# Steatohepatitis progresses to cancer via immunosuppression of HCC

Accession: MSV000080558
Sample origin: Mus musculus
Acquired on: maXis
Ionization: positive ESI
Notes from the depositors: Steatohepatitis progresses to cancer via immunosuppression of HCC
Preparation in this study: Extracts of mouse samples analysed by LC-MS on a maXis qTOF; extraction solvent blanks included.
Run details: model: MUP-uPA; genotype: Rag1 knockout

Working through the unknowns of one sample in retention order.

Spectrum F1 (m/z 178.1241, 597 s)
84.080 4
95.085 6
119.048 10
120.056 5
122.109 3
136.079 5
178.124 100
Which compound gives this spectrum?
Ion formula probably C11H16NO+.
Ranked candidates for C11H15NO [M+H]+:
  1-(3-propan-2-yloxyphenyl)ethanimine, CC(=N)c1cccc(OC(C)C)c1 11%
  4-methyl-N-propylbenzamide, CCCNC(=O)c1ccc(C)cc1 4%
  something else 85%

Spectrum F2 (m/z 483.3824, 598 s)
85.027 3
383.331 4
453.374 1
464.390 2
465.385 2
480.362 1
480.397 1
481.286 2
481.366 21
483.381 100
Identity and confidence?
Ion formula probably C30H52NaO3+. This scan alone may not settle the call.

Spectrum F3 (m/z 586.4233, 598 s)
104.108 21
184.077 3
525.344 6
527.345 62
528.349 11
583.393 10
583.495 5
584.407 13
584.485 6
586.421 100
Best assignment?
Fragment formulas: 527.345 C27H53NaO6P+, 104.108 C5H14NO+. Tentatively the lipid LPC O-22:1 (C30H62NO6P, [M+Na]+).

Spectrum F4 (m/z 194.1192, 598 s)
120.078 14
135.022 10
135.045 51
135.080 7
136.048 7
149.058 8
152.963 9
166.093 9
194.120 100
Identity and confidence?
Precursor loses C3H9N to 135.045. Assigned ions: 135.080 C9H11O+, 135.045 C8H7O2+. Ion formula probably C11H16NO2+.

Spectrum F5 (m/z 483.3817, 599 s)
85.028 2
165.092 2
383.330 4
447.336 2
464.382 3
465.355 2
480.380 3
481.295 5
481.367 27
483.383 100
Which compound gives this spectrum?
Ion formula probably C30H52NaO3+. This scan alone may not settle the call.

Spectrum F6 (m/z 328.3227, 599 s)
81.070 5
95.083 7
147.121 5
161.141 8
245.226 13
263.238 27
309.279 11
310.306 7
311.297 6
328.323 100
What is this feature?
Precursor loses NH3 to 311.297. Ion formula C20H42NO2+; adduct and structure open. This scan alone may not settle the call.

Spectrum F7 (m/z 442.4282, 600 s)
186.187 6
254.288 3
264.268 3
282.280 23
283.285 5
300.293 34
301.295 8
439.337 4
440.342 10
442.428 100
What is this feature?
Ion formula probably C27H56NO3+.

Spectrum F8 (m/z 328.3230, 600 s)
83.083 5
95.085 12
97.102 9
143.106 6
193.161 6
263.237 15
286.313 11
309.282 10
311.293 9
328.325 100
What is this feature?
Precursor loses C2H2O to 286.313. Fragment formulas: 286.313 C18H40NO+, 97.102 C7H13+, 95.085 C7H11+. Ion formula C20H42NO2+; adduct and structure open.

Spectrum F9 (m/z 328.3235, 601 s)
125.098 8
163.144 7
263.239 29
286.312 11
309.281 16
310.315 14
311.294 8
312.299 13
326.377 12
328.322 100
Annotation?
Precursor loses H2O to 310.315, C2H2O to 286.312. Fragment formulas: 311.294 C20H39O2+, 310.315 C20H40NO+, 286.312 C18H40NO+, 125.098 C8H13O+. Ion formula probably C20H42NO2+.

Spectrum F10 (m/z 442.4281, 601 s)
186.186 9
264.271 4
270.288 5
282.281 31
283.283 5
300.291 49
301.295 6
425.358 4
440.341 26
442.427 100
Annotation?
Fragments: 300.291 C18H38NO2+, 282.281 C18H36NO+. Ion formula probably C27H56NO3+.

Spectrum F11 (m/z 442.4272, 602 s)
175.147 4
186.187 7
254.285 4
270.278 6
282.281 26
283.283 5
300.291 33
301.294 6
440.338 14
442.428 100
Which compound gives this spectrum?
Peaks explained: 300.291 C18H38NO2+, 282.281 C18H36NO+, 270.278 C17H36NO+, 186.187 C11H24NO+. Ion formula probably C27H56NO3+.

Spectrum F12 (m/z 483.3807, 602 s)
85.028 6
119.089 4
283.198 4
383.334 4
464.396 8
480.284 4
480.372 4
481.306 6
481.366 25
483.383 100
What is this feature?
Ion formula probably C30H52NaO3+. This scan alone may not settle the call.

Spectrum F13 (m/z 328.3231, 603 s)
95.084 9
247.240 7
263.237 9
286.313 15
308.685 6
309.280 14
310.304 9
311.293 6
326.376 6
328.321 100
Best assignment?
Precursor loses C2H2O to 286.313. Main product ions: 311.293 C20H39O2+, 286.313 C18H40NO+. Ion formula probably C20H42NO2+.

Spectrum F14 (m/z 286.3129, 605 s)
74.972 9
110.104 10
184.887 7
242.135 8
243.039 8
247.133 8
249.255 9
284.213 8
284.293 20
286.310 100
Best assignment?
Ion formula probably C18H40NO+. This scan alone may not settle the call.

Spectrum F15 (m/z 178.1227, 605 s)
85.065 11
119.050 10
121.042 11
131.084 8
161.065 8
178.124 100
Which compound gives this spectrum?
Precursor loses C3H9N to 119.050. Fragments: 119.050 C8H7O+, 85.065 C5H9O+. Ion formula probably C11H16NO+.

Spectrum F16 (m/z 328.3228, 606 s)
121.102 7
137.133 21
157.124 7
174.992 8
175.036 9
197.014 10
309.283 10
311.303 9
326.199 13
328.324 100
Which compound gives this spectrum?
Peaks explained: 157.124 C9H17O2+, 137.133 C10H17+. Ion formula probably C20H42NO2+.

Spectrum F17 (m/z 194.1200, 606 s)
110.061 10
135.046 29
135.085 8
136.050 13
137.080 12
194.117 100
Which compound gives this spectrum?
Precursor loses C3H9N to 135.046. C11H16NO2+; most likely C11H15NO2 as [M+H]+. No structure assigned. This scan alone may not settle the call.

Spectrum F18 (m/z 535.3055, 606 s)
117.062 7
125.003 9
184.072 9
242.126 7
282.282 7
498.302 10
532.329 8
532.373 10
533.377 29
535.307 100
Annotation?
Unassigned.

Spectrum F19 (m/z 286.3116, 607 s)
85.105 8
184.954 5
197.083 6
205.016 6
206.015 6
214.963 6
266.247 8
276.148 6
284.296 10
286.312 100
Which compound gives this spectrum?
Ion formula probably C18H40NO+. This scan alone may not settle the call.

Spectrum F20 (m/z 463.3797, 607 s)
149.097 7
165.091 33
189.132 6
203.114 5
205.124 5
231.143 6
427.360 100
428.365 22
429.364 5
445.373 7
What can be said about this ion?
Precursor loses 2 H2O to 427.360. Tentatively Cc1c(C)c2c(c(C)c1O)CCC(C)(CCCC(C)CCCC(C)(O)CCCC(C)(C)O)O2 or a related isomer (C29H50O4, [M+H]+).
Ranked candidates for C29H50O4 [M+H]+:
  Cc1c(C)c2c(c(C)c1O)CCC(C)(CCCC(C)CCCC(C)(O)CCCC(C)(C)O)O2 37%
  CC1=C(C)C(=O)C(CCC(C)(O)CCCC(C)CCCC(C)CCCC(C)(C)O)=C(C)C1=O 10%
  Cc1c(C)c2c(c(C)c1O)CCC(C)(CCCC(C)CC(O)CC(C)CCCC(C)(C)O)O2 9%
  Cc1c(C)c2c(c(C)c1O)CC(O)C(C)(CCCC(C)CCCC(C)CCCC(C)CO)O2 (in silico) 4%
  something else 40%

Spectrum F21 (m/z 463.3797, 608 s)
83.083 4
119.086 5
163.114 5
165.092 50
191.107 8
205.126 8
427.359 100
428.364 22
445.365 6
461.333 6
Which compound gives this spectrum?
Precursor loses 2 H2O to 427.359. Fragments: 427.359 C29H47O2+, 191.107 C12H15O2+, 165.092 C10H13O2+. Tentatively Cc1c(C)c2c(c(C)c1O)CCC(C)(CCCC(C)CCCC(C)(O)CCCC(C)(C)O)O2 or a related isomer (C29H50O4, [M+H]+). Class: Prenol lipids.
Ranked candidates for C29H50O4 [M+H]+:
  Cc1c(C)c2c(c(C)c1O)CCC(C)(CCCC(C)CCCC(C)(O)CCCC(C)(C)O)O2 37%
  CC1=C(C)C(=O)C(CCC(C)(O)CCCC(C)CCCC(C)CCCC(C)(C)O)=C(C)C1=O 10%
  Cc1c(C)c2c(c(C)c1O)CCC(C)(CCCC(C)CC(O)CC(C)CCCC(C)(C)O)O2 9%
  Cc1c(C)c2c(c(C)c1O)CC(O)C(C)(CCCC(C)CCCC(C)CCCC(C)CO)O2 (in silico) 4%
  something else 40%

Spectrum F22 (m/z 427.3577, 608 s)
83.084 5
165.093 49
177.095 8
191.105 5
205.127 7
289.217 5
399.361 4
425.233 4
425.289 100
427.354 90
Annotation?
Peaks explained: 399.361 C28H47O+, 289.217 C19H29O2+, 165.093 C10H13O2+. Ion formula probably C29H47O2+.

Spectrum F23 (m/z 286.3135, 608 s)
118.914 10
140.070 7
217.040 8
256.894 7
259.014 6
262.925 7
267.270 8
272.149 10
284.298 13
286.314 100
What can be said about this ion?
Ion formula probably C18H40NO+. This scan alone may not settle the call.

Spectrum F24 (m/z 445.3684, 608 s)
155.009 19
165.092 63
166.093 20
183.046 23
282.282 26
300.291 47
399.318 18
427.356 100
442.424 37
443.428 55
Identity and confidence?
Precursor loses H2O to 427.356. Peaks explained: 427.356 C29H47O2+, 165.092 C10H13O2+. Ion formula probably C29H49O3+. Much of the strong signal is not assigned to this ion.

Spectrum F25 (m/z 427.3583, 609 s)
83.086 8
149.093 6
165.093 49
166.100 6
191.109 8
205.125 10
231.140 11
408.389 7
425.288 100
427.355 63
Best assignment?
Fragments: 231.140 C15H19O2+, 205.125 C13H17O2+, 165.093 C10H13O2+, 83.086 C6H11+. Ion formula probably C29H47O2+.

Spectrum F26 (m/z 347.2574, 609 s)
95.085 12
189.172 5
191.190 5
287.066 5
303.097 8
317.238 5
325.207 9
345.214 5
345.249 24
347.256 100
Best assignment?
Ion formula probably C20H36NaO3+. This scan alone may not settle the call.

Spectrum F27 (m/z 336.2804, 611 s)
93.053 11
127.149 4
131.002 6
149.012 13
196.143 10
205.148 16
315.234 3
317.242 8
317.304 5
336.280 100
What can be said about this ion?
Low-mass fragments fit 127.149 C9H19+, 93.053 C3H9O3+.

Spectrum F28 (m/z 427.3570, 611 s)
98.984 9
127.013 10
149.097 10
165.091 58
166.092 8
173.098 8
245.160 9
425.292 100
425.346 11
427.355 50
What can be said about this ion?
Ion formula C29H47O2+; adduct and structure open. This scan alone may not settle the call.

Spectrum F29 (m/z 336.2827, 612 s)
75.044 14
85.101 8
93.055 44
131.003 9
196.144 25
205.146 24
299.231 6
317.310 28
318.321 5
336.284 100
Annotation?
Low-mass fragments fit 93.055 C3H9O3+, 85.101 C6H13+, 75.044 C3H7O2+.

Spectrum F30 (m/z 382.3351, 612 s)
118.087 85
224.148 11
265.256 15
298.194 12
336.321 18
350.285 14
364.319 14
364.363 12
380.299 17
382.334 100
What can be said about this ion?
Fragment formulas: 364.319 C23H42NO2+, 265.256 C18H33O+, 118.087 C5H12NO2+. Ion formula probably C23H44NO3+.
